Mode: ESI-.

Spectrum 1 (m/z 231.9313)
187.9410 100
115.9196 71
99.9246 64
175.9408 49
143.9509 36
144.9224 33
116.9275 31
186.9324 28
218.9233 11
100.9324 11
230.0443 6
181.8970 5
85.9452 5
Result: Reads as inorganic or metal-containing ion. Confidence 0.80. tR 1361 s. CE 25.

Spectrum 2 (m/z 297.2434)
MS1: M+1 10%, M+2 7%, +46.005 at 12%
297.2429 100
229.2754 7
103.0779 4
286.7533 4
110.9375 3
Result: Ion formula probably C18H33O3-. tR 1361 s. CE 25.

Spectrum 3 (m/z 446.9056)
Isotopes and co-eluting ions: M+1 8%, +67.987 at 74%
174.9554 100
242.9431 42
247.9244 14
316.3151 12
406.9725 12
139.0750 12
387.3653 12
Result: Reads as inorganic or metal-containing ion. Confidence 0.65. tR 1362 s. CE 25.

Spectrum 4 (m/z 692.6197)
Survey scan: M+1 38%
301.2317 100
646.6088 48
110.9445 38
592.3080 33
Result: Ion formula C43H82NO5-; adduct and structure open. Much of the strong signal is not assigned to this ion. tR 1363 s. CE 25.

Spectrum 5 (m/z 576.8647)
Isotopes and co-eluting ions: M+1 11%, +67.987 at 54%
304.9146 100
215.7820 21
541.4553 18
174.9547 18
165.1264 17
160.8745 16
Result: Reads as inorganic or metal-containing ion. Confidence 0.65. tR 1359 s. CE 25.

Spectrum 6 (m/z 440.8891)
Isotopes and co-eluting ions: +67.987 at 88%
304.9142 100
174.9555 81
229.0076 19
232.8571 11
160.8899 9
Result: Reads as inorganic or metal-containing ion. This scan alone may not settle the call. Confidence 0.78. tR 1360 s. CE 25.

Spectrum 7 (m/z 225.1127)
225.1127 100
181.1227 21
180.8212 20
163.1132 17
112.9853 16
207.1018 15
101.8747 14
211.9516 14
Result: Ion formula probably C12H17O4-. This scan alone may not settle the call. The spectrum may be mixed. tR 1362 s. CE 25.

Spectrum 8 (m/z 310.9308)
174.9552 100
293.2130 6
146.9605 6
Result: Reads as inorganic or metal-containing ion. Confidence 0.80. The spectrum may be mixed. tR 1361 s. CE 25.

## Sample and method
MS platform: Thermo Q Exactive Plus Orbitrap
Preparation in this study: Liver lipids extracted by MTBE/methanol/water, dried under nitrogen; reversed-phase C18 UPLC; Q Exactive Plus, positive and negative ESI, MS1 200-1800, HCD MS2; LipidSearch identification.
Run details: run type: pooled QC; method: negative mode, reversed phase C18; material: Liver; chromatography: Reversed phase; ACQUITY UPLC CSH C18 (100 x 2.1mm,1.7um)
Study: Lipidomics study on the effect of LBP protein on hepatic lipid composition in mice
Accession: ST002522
